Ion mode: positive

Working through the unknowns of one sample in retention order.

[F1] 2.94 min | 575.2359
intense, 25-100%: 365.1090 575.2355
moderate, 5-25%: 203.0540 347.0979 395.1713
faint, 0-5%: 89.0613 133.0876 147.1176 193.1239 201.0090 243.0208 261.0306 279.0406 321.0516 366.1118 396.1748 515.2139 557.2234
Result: Ion formula probably C24H40NaO14+. Confidence 0.72.
Peak assignments: 575.2355 C24H40NaO14+ (precursor); 557.2234 C24H38NaO13+; 365.1090 C14H21O11+; 347.0979 C14H19O10+; 193.1239 C12H17O2+; 147.1176 C11H15+

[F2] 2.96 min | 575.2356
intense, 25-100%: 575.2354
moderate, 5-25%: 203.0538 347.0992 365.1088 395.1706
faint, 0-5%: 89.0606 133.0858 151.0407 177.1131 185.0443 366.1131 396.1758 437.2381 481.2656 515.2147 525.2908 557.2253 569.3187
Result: C24H40NaO14+; most likely C24H40O14 as [M+Na]+. No structure assigned. Confidence 0.71.
Peak assignments: 575.2354 C24H40NaO14+ (precursor); 515.2147 C24H35O12+; 395.1706 C18H28NaO8+; 365.1088 C14H21O11+; 347.0992 C14H19O10+; 203.0538 C6H12NaO6+; 185.0443 C8H9O5+; 177.1131 C8H17O4+; 133.0858 C6H13O3+; 89.0606 C4H9O2+

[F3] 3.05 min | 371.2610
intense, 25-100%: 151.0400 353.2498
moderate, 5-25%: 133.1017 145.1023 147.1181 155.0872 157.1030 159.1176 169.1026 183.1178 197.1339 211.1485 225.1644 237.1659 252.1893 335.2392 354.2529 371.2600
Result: Ion formula probably C24H35O3+. Confidence 0.80.
Peak assignments: 371.2600 C24H35O3+ (precursor); 353.2498 C24H33O2+; 335.2392 C24H31O+; 252.1893 C19H24+•; 225.1644 C17H21+; 211.1485 C16H19+; 197.1339 C15H17+; 183.1178 C14H15+; 169.1026 C13H13+; 159.1176 C12H15+; 151.0400 C8H7O3+; 147.1181 C11H15+; 145.1023 C11H13+; 133.1017 C10H13+

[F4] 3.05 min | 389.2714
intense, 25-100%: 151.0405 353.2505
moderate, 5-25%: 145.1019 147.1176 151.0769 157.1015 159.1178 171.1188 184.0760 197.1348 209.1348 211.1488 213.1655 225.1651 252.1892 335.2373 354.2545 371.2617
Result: Ion formula probably C24H37O4+. This scan alone may not settle the call.

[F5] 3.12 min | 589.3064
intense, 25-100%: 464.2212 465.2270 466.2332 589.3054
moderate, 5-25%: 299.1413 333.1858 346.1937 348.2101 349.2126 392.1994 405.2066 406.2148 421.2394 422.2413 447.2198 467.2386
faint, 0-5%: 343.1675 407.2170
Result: C33H41N4O6+; most likely C33H40N4O6 as [M+H]+. No structure assigned. Likely class: Tetrapyrroles and derivatives. Confidence 0.87.
Peak assignments: 589.3054 C33H41N4O6+ (precursor); 465.2270 C28H33O6+; 405.2066 C26H29O4+; 348.2101 C24H28O2+•; 343.1675 C19H23N2O4+; 333.1858 C23H25O2+; 299.1413 C17H19N2O3+
Chance of each structure for C33H40N4O6 [M+H]+: CC=C1C(=CC2=NC(=Cc3[nH]c(CC4NC(=O)C(CC)=C4C)c(C)c3CCC(=O)O)C(CCC(=O)O)=C2C)NC(=O)C1C (in silico): 13%; not listed: 87%

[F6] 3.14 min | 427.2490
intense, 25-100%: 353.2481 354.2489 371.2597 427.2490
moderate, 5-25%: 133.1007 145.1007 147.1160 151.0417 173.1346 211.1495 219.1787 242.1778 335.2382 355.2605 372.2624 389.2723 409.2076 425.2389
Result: Composition C24H36NaO5+; not identified further. This ion alone may not settle the call.

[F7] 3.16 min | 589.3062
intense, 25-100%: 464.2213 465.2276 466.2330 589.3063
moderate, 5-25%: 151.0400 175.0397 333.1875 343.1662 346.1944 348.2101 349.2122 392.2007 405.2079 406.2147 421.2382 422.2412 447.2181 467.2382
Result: C33H41N4O6+; most likely C33H40N4O6 as [M+H]+. No structure assigned. Likely class: Tetrapyrroles and derivatives. Confidence 0.85.
Peak assignments: 589.3063 C33H41N4O6+ (precursor); 465.2276 C28H33O6+; 447.2181 C28H31O5+; 405.2079 C26H29O4+; 392.2007 C28H26NO+; 348.2101 C24H28O2+•; 346.1944 C24H26O2+•; 343.1662 C19H23N2O4+; 333.1875 C23H25O2+; 175.0397 C10H7O3+; 151.0400 C8H7O3+
Chance of each structure for C33H40N4O6 [M+H]+: CC=C1C(=CC2=NC(=Cc3[nH]c(CC4NC(=O)C(CC)=C4C)c(C)c3CCC(=O)O)C(CCC(=O)O)=C2C)NC(=O)C1C (in silico): 13%; not listed: 87%

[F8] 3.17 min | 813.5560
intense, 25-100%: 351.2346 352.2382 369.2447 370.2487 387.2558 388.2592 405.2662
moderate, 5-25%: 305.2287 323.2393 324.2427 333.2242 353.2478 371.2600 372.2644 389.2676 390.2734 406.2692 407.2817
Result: [2M+H]+ of C24H38O5; a weak lead is 3-alpha-7-beta-12-keto, CC(CCC(=O)O)C1CCC2C3C(O)CC4CC(O)CCC4(C)C3CC(=O)C12C or something close to it. This ion alone may not settle the call. Confidence 0.60.
Peak assignments: 407.2817 C24H39O5+; 405.2662 C24H37O5+; 389.2676 C24H37O4+; 387.2558 C24H35O4+; 371.2600 C24H35O3+; 369.2447 C24H33O3+; 353.2478 C24H33O2+; 351.2346 C24H31O2+; 323.2393 C23H31O+; 305.2287 C23H29+

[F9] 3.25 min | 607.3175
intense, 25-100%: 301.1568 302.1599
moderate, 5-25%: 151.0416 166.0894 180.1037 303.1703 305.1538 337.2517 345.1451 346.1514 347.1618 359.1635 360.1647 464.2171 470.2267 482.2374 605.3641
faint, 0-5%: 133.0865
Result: C33H43N4O7+; most likely C33H42N4O7 as [M+H]+. No structure assigned. Likely class: Tetrapyrroles and derivatives. This scan alone may not settle the call. Confidence 0.79.
Peak assignments: 470.2267 C25H32N3O6+; 464.2171 C26H30N3O5+; 347.1618 C18H23N2O5+; 346.1514 C18H22N2O5+•; 345.1451 C18H21N2O5+; 305.1538 C21H21O2+; 303.1703 C17H23N2O3+; 301.1568 C17H21N2O3+

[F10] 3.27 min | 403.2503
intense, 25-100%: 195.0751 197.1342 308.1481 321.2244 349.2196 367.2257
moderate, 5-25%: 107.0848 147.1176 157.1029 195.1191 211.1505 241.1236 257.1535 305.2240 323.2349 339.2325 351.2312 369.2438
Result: Composition C24H35O5+; not identified further. This scan alone may not settle the call.

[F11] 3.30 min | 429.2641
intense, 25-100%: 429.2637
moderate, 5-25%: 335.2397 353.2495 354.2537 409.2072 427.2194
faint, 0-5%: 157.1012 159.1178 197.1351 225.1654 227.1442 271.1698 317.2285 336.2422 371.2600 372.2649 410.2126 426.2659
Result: Composition C24H38NaO5+; not identified further.

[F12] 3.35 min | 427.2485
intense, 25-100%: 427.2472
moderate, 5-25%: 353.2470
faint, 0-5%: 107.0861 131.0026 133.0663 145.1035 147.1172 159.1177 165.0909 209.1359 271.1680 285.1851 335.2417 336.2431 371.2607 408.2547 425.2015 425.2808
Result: Ion formula probably C24H36NaO5+. This ion alone may not settle the call.

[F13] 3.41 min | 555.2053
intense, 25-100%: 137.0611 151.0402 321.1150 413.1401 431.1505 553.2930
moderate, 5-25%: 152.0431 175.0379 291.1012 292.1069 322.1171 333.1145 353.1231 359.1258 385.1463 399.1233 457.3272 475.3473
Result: Ion formula probably C33H31O8+. This scan alone may not settle the call. Confidence 0.67.
Peak assignments: 431.1505 C26H23O6+; 413.1401 C26H21O5+; 399.1233 C25H19O5+; 385.1463 C25H21O4+; 353.1231 C17H21O8+; 333.1145 C21H17O4+; 291.1012 C19H15O3+; 151.0402 C8H7O3+

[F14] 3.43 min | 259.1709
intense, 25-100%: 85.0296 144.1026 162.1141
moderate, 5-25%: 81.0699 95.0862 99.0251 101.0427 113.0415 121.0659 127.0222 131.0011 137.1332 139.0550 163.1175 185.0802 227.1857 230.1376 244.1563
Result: By mass alone: 137.1332 C10H17+, 121.0659 C8H9O+, 95.0862 C7H11+, 81.0699 C6H9+.

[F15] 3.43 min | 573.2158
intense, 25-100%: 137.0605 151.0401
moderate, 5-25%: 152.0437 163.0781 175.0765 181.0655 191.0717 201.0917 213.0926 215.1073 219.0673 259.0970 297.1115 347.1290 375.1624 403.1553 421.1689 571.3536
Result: Ion formula probably C33H33O9+. Confidence 0.75.
Peak assignments: 403.1553 C25H23O5+; 347.1290 C22H19O4+; 297.1115 C18H17O4+; 259.0970 C15H15O4+; 215.1073 C14H15O2+; 213.0926 C14H13O2+; 201.0917 C13H13O2+; 191.0717 C11H11O3+; 181.0655 C13H9O+; 175.0765 C11H11O2+; 151.0401 C8H7O3+; 137.0605 C8H9O2+

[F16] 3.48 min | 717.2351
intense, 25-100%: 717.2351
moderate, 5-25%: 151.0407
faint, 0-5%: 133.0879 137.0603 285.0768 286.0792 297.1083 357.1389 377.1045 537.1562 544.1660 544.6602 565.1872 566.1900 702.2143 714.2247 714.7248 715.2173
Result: Ion formula probably C40H38NaO11+. This ion alone may not settle the call.

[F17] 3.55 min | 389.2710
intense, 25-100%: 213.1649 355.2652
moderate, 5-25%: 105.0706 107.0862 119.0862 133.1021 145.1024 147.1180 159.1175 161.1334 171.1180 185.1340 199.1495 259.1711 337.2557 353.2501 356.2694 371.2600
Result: Composition C24H37O4+; not identified further. Likely class: Steroids and steroid derivatives. Confidence 1.00.
Peak assignments: 371.2600 C24H35O3+; 353.2501 C24H33O2+; 259.1711 C17H23O2+; 213.1649 C16H21+; 199.1495 C15H19+; 185.1340 C14H17+; 171.1180 C13H15+; 161.1334 C12H17+; 159.1175 C12H15+; 147.1180 C11H15+; 145.1024 C11H13+; 133.1021 C10H13+; 119.0862 C9H11+; 107.0862 C8H11+; 105.0706 C8H9+

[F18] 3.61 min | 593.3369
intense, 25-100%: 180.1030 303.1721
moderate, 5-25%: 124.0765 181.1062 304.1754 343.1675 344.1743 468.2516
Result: [M+H]+ of C33H44N4O6; best candidate, uncertain: Urobilinogen, CCC1=C(C)C(Cc2[nH]c(Cc3[nH]c(CC4NC(=O)C(C)=C4CC)c(C)c3CCC(=O)O)c(CCC(=O)O)c2C)NC1=O. Likely class: Tetrapyrroles and derivatives. Confidence 0.65.
Peak assignments: 343.1675 C19H23N2O4+; 303.1721 C17H23N2O3+; 180.1030 C10H14NO2+; 124.0765 C7H10NO+
Chance of each structure for C33H44N4O6 [M+H]+: Urobilinogen, CCC1=C(C)C(Cc2[nH]c(Cc3[nH]c(CC4NC(=O)C(C)=C4CC)c(C)c3CCC(=O)O)c(CCC(=O)O)c2C)NC1=O: 65%; CCC1=C(C)C(Cc2[nH]c(Cc3[nH]c(CC4NC(=O)C(CC)=C4C)c(C)c3CCC(=O)O)c(CCC(=O)O)c2C)NC1=O: 6%; not listed: 29%

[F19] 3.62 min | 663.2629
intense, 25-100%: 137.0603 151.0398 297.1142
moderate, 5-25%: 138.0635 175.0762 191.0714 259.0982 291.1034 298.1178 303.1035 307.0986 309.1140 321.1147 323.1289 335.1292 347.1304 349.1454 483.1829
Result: Ion formula probably C40H39O9+. Confidence 0.59.
Peak assignments: 483.1829 C30H27O6+; 349.1454 C22H21O4+; 347.1304 C22H19O4+; 335.1292 C21H19O4+; 323.1289 C20H19O4+; 321.1147 C20H17O4+; 309.1140 C19H17O4+; 307.0986 C19H15O4+; 303.1035 C20H15O3+; 297.1142 C18H17O4+; 291.1034 C19H15O3+; 259.0982 C15H15O4+; 191.0714 C11H11O3+; 175.0762 C11H11O2+; 151.0398 C8H7O3+; 137.0603 C8H9O2+

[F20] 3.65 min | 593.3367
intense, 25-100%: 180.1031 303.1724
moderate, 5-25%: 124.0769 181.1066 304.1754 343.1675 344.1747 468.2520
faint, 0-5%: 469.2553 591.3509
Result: [M+H]+ of C33H44N4O6; best candidate, uncertain: Urobilinogen, CCC1=C(C)C(Cc2[nH]c(Cc3[nH]c(CC4NC(=O)C(C)=C4CC)c(C)c3CCC(=O)O)c(CCC(=O)O)c2C)NC1=O. Likely class: Tetrapyrroles and derivatives. Confidence 0.65.
Peak assignments: 344.1747 C22H22N3O+; 343.1675 C19H23N2O4+; 303.1724 C17H23N2O3+; 180.1031 C10H14NO2+; 124.0769 C7H10NO+
Chance of each structure for C33H44N4O6 [M+H]+: Urobilinogen, CCC1=C(C)C(Cc2[nH]c(Cc3[nH]c(CC4NC(=O)C(C)=C4CC)c(C)c3CCC(=O)O)c(CCC(=O)O)c2C)NC1=O: 65%; CCC1=C(C)C(Cc2[nH]c(Cc3[nH]c(CC4NC(=O)C(CC)=C4C)c(C)c3CCC(=O)O)c(CCC(=O)O)c2C)NC1=O: 6%; not listed: 29%

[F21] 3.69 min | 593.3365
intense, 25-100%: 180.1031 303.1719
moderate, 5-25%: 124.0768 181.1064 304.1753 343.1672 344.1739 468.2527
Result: [M+H]+ of C33H44N4O6; best candidate, uncertain: Urobilinogen, CCC1=C(C)C(Cc2[nH]c(Cc3[nH]c(CC4NC(=O)C(C)=C4CC)c(C)c3CCC(=O)O)c(CCC(=O)O)c2C)NC1=O. Likely class: Tetrapyrroles and derivatives. Confidence 0.65.
Peak assignments: 343.1672 C19H23N2O4+; 303.1719 C17H23N2O3+; 180.1031 C10H14NO2+; 124.0768 C7H10NO+
Chance of each structure for C33H44N4O6 [M+H]+: Urobilinogen, CCC1=C(C)C(Cc2[nH]c(Cc3[nH]c(CC4NC(=O)C(C)=C4CC)c(C)c3CCC(=O)O)c(CCC(=O)O)c2C)NC1=O: 65%; CCC1=C(C)C(Cc2[nH]c(Cc3[nH]c(CC4NC(=O)C(CC)=C4C)c(C)c3CCC(=O)O)c(CCC(=O)O)c2C)NC1=O: 6%; not listed: 29%

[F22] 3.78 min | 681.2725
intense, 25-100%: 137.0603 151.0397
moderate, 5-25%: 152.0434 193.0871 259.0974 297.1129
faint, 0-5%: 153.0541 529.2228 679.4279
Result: [M+H]+ of C40H40O10; best candidate, uncertain: Ramonanin B, (rel)-, C=C1C(c2ccc(O)c(OC)c2)OC(c2ccc(O)c(OC)c2)C12CCC1=C(C2)C(c2ccc(O)c(OC)c2)OC1c1ccc(O)c(OC)c1. Confidence 0.69.
Peak assignments: 529.2228 C32H33O7+; 297.1129 C18H17O4+; 259.0974 C15H15O4+; 193.0871 C11H13O3+; 153.0541 C8H9O3+; 151.0397 C8H7O3+; 137.0603 C8H9O2+
Chance of each structure for C40H40O10 [M+H]+: Ramonanin B, (rel)-, C=C1C(c2ccc(O)c(OC)c2)OC(c2ccc(O)c(OC)c2)C12CCC1=C(C2)C(c2ccc(O)c(OC)c2)OC1c1ccc(O)c(OC)c1: 69%; not listed: 31%

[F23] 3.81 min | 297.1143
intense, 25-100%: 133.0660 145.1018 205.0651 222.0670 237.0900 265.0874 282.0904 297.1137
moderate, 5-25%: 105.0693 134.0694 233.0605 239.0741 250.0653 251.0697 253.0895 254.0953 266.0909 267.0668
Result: C18H17O4+; most likely C18H16O4 as [M+H]+. No structure assigned. Confidence 0.79.
Peak assignments: 297.1137 C18H17O4+ (precursor); 282.0904 C17H14O4+•; 267.0668 C16H11O4+; 265.0874 C17H13O3+; 254.0953 C16H14O3+•; 251.0697 C16H11O3+; 237.0900 C16H13O2+; 233.0605 C16H9O2+; 222.0670 C15H10O2+•; 205.0651 C15H9O+; 145.1018 C11H13+; 133.0660 C9H9O+; 105.0693 C8H9+
Chance of each structure for C18H16O4 [M+H]+: 5-(4-hydroxy-3-methoxyphenyl)-3-methoxynaphthalen-2-ol, COc1cc(-c2cccc3cc(O)c(OC)cc23)ccc1O: 43%; 8-(4-hydroxy-3-methoxyphenyl)-3-methoxynaphthalen-2-ol, COc1cc(-c2cccc3cc(OC)c(O)cc23)ccc1O: 9%; COc1ccc(C=Cc2cc(OC)c3occc3c2)cc1O: 7%; Dehydroxymethylailanthoidol, C=Cc1cc(OC)c2oc(-c3ccc(O)c(OC)c3)cc2c1: 5%; not listed: 36%

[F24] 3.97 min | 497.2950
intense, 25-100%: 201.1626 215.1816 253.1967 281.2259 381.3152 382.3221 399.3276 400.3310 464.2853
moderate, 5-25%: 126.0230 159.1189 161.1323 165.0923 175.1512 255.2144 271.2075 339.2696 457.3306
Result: Composition C27H45O6S+; not identified further. Likely class: Steroids and steroid derivatives. Confidence 0.95.
Peak assignments: 399.3276 C27H43O2+; 339.2696 C24H35O+; 281.2259 C21H29+; 271.2075 C19H27O+; 255.2144 C16H31S+; 253.1967 C19H25+; 175.1512 C10H23S+; 165.0923 C10H13O2+; 161.1323 C12H17+

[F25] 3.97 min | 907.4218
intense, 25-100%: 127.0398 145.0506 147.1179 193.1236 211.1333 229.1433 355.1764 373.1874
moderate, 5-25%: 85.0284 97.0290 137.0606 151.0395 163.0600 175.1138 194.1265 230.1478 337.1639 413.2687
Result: By mass alone: 147.1179 C11H15+, 127.0398 C6H7O3+, 97.0290 C5H5O2+, 85.0284 C4H5O2+.
